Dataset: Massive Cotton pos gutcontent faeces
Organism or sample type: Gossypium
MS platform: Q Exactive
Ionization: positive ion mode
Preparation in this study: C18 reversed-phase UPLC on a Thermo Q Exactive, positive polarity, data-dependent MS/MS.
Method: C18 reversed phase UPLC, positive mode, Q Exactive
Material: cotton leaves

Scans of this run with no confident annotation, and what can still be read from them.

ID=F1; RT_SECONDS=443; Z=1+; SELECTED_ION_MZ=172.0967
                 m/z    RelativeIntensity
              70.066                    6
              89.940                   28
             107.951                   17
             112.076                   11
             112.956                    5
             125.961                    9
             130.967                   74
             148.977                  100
Best ion formula, uncertain: C8H14NO3+. The call may need more than this one scan. Much of the strong signal is not assigned to this ion.

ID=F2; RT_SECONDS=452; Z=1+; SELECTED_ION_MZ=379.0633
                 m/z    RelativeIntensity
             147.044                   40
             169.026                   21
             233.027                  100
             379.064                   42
[M+Na]+ of C15H16O10; best candidate, uncertain: Coumaroyl + C6H9O8, O=C(C=Cc1ccc(O)cc1)OC(C(=O)O)C(O)C(O)C(O)C(=O)O. (p = 0.66).
Peak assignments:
- m/z 147.044 C9H7O2+
- m/z 169.026 C9H6NaO2+
- m/z 233.027 C6H10NaO8+
- m/z 379.064 C15H16NaO10+ (precursor)
Possible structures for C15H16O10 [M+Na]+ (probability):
- 66% Coumaroyl + C6H9O8, O=C(C=Cc1ccc(O)cc1)OC(C(=O)O)C(O)C(O)C(O)C(=O)O
- 34% other

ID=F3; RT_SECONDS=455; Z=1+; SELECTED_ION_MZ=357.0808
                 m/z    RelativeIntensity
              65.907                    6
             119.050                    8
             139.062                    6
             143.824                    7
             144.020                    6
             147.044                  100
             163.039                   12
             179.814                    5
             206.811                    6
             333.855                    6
[M+H]+ of C15H16O10; best candidate, uncertain: Coumaroyl + C6H9O8, O=C(C=Cc1ccc(O)cc1)OC(C(=O)O)C(O)C(O)C(O)C(=O)O. Another ion of the same compound would help confirm this. (p = 0.61).
Peak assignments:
- m/z 119.050 C8H7O+
- m/z 147.044 C9H7O2+
- m/z 163.039 C9H7O3+

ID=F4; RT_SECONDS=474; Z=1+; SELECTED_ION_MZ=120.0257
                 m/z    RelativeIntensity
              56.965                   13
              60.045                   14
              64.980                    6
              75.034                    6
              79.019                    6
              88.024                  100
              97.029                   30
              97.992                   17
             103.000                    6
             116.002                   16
Formula: undetermined. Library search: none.

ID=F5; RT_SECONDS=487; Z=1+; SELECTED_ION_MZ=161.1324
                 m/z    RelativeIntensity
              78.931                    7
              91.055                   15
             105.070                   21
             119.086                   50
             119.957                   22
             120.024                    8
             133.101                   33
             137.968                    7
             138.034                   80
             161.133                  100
Ion formula C12H17+; adduct and structure open. A better scan would help confirm this. (p = 0.98).
Peak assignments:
- m/z 91.055 C7H7+ loss of C5H10
- m/z 105.070 C8H9+ loss of C4H8
- m/z 119.086 C9H11+ loss of C3H6
- m/z 133.101 C10H13+ loss of C2H4
- m/z 161.133 C12H17+ (precursor)

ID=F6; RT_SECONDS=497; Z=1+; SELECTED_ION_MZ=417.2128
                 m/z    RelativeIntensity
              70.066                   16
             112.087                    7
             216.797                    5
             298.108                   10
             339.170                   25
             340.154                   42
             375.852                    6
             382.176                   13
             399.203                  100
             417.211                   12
Precursor loses H2O to 399.203. Formula candidates: C21H29N4O5+ (60% of fragment height). If right, neutral C21H28N4O5, [M+H]+. If C21H29N4O5+: assigned ions: 399.203 C21H27N4O4+, 382.176 C21H24N3O4+, 339.170 C20H23N2O3+, 298.108 C17H16NO4+, 112.087 C5H10N3+, 70.066 C4H8N+. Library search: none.

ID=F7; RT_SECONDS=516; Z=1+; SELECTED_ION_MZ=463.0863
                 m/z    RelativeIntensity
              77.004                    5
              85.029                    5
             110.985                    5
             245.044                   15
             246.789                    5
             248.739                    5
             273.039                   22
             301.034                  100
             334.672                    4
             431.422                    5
Precursor loses C6H10O5 to 301.034. Low-mass fragments fit 85.029 C4H5O2+. Formula: undetermined. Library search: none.

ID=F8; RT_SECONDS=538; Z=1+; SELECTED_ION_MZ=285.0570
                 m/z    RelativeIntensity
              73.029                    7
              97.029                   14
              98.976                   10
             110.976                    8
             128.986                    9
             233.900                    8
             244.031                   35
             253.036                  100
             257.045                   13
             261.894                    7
Likely metal adduct ion. (p = 0.61)
